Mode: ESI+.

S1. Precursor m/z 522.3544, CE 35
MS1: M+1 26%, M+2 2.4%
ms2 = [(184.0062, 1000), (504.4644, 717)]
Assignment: Tentative composition C26H53NO7P+. A better scan would help confirm this. Eluted at 5430 s.

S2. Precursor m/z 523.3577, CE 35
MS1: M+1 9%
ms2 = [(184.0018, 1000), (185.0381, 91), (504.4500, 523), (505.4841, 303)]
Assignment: Tentative composition C26H53NO7P+. What was isolated is the M+1 isotope of that ion. Eluted at 5431 s.

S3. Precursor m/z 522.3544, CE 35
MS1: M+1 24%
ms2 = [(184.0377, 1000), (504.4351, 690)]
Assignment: Tentative composition C26H53NO7P+. A better scan would help confirm this. Confidence 0.77. Eluted at 5432 s.

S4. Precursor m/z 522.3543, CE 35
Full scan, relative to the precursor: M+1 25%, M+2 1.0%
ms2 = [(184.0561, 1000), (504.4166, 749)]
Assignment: Tentative composition C26H53NO7P+. A better scan would help confirm this. Eluted at 5434 s.

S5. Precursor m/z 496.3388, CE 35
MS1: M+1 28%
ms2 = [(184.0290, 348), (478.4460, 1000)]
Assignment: Tentative composition C24H51NO7P+. A better scan would help confirm this. Much of the strong signal is not assigned to this ion. Eluted at 5434 s.

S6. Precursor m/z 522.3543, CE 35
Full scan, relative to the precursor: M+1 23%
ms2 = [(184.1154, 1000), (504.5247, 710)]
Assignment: Tentative composition C26H53NO7P+. A better scan would help confirm this. Much of the strong signal is not assigned to this ion. Eluted at 5435 s.

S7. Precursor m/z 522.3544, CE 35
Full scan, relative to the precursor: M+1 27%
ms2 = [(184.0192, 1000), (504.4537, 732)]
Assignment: Tentative composition C26H53NO7P+. A better scan would help confirm this. Much of the strong signal is not assigned to this ion. Eluted at 5437 s.

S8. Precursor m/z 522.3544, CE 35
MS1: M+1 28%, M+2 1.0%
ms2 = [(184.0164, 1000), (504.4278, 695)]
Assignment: Tentative composition C26H53NO7P+. A better scan would help confirm this. Confidence 0.74. Eluted at 5439 s.

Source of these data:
Listed for the study as a whole: Petroselinum crispum, blank sample
Mass spectrometer: LTQ-FT (Thermo Fisher Scientific)
Run details: cultivar: Paramount; organism: Petroselinum crispum; treatment: cultivation shelf grown; tissue: root
Project: LC-MS analysis of parsley
